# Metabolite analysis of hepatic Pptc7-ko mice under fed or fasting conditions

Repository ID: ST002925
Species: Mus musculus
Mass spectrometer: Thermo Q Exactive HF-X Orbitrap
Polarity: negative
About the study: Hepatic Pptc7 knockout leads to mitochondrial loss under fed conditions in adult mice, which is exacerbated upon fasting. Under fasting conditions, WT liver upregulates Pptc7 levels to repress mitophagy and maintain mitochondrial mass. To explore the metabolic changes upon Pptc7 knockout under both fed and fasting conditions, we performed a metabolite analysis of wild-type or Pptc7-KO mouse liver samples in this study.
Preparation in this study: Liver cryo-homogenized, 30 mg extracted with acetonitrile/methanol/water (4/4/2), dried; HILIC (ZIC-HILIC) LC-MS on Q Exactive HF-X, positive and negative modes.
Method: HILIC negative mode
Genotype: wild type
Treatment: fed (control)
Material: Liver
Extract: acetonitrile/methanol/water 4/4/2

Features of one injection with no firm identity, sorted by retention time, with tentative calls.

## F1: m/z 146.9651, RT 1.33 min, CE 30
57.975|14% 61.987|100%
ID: Likely inorganic or metal-containing ion. Confidence 0.65.

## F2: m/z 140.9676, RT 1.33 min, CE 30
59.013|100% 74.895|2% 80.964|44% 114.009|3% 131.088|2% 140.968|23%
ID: Best ion formula, uncertain: C2H5O3S2-. This scan alone may not settle the call. Confidence 0.72. The spectrum may be mixed.
Chance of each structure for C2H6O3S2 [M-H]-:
  2-Mercaptoethanesulfonic acid, O=S(=O)(O)CCS: 28%
  something else: 72%
Peaks:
  m/z 140.968 precursor
  m/z 80.964 HO3S-
  m/z 59.013 C2H3O2-

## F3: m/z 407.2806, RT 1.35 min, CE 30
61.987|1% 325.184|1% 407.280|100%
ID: Best ion formula, uncertain: C24H39O5-. This scan alone may not settle the call.

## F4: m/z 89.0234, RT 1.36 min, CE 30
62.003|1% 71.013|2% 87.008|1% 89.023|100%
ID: Likely formula C3H6O3 ([M-H]-, ion C3H5O3-). Confidence 0.83.
Chance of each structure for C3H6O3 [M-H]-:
  Dihydroxyacetone, O=C(CO)CO: 18%
  Lactic acid, CC(O)C(=O)O: 7%
  1,1-dihydroxypropan-2-one, CC(=O)C(O)O: 5%
  Glyceraldehyde, O=CC(O)CO: 4%
  something else: 66%
Peaks:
  m/z 89.023 precursor
  m/z 71.013 C3H3O2-

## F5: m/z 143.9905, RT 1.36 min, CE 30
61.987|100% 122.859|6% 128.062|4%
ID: Probably not a sample metabolite as such: salt cluster ion, C2H3NO5Na-. This scan alone may not settle the call. Confidence 0.95.

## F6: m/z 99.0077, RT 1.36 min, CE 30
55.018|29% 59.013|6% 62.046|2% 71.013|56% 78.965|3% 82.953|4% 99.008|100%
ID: Likely formula C4H4O3 ([M-H]-, ion C4H3O3-). Confidence 0.87.
Chance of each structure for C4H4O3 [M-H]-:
  Succinic anhydride, O=C1CCC(=O)O1: 15%
  3-acetyloxiran-2-one, CC(=O)C1OC1=O: 3%
  something else: 82%
Peaks:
  m/z 99.008 precursor
  m/z 71.013 C3H3O2-
  m/z 55.018 C3H3O-

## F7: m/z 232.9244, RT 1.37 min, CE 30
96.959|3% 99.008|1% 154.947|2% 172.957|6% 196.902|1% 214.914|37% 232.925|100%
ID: Likely inorganic or metal-containing ion. Confidence 0.80.

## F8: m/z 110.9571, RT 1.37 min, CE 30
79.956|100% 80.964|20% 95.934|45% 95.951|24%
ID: Likely inorganic or metal-containing ion. This scan alone may not settle the call. Confidence 0.78. The spectrum may be mixed.

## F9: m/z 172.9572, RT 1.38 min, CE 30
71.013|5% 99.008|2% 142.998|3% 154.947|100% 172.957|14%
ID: Likely inorganic or metal-containing ion. Confidence 0.80.

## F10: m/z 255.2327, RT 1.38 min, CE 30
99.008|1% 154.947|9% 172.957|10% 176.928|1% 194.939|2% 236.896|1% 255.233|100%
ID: Likely formula C16H32O2 ([M-H]-, ion C16H31O2-).

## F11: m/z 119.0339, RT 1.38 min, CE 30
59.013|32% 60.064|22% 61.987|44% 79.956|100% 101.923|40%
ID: Losses from the precursor: C2H4O2 to 59.013. No formula scored well. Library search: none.

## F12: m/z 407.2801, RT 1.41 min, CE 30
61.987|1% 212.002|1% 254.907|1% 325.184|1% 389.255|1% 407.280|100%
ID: Best ion formula, uncertain: C24H39O5-. This scan alone may not settle the call.

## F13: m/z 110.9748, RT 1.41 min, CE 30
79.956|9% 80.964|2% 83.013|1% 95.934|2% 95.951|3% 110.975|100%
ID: Likely inorganic or metal-containing ion. Confidence 0.80.

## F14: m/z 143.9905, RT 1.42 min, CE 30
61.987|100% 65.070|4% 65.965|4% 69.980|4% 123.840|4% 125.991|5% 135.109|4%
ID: Likely inorganic or metal-containing ion. Confidence 0.65.

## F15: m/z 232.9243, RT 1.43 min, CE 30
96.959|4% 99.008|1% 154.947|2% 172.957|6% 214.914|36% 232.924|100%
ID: Likely inorganic or metal-containing ion. Confidence 0.80.

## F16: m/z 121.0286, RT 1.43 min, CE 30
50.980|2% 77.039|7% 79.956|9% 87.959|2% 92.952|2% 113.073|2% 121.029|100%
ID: Losses from the precursor: CO2 to 77.039. No formula scored well. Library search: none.

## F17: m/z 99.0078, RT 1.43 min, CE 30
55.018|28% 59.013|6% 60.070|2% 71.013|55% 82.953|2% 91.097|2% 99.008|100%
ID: Likely formula C4H4O3 ([M-H]-, ion C4H3O3-). Confidence 0.87.
Chance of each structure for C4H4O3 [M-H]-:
  Succinic anhydride, O=C1CCC(=O)O1: 15%
  3-acetyloxiran-2-one, CC(=O)C1OC1=O: 3%
  something else: 82%
Peaks:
  m/z 99.008 precursor
  m/z 71.013 C3H3O2-
  m/z 55.018 C3H3O-

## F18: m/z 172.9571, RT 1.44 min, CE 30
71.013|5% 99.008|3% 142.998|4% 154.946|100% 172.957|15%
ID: Likely inorganic or metal-containing ion. Confidence 0.80.

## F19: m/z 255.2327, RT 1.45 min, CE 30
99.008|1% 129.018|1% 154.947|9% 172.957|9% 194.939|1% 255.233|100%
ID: Likely formula C16H32O2 ([M-H]-, ion C16H31O2-).

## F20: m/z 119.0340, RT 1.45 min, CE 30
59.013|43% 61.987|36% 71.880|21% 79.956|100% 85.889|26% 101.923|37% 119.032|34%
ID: Losses from the precursor: C2H4O2 to 59.013. No formula scored well. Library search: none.

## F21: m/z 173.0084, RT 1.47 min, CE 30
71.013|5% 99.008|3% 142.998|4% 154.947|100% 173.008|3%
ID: Best ion formula, uncertain: C6H5O6-. This spectrum alone may not be enough to confirm it. Some main peaks are unassigned, so the spectrum may be mixed. The spectrum may be mixed.

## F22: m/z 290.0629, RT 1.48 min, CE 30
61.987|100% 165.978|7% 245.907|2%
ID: Likely inorganic or metal-containing ion. Confidence 0.80.

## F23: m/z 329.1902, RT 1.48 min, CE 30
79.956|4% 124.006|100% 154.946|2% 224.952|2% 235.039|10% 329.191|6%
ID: Ranked ion formulas (unconfirmed): C16H29N2O3S- (64% of fragment height). The first would be C16H30N2O3S as [M-H]-. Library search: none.

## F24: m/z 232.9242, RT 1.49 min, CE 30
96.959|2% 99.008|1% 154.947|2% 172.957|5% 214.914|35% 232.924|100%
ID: Likely inorganic or metal-containing ion. Confidence 0.80.

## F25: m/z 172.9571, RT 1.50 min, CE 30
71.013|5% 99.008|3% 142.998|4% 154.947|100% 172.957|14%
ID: Likely inorganic or metal-containing ion. Confidence 0.80.
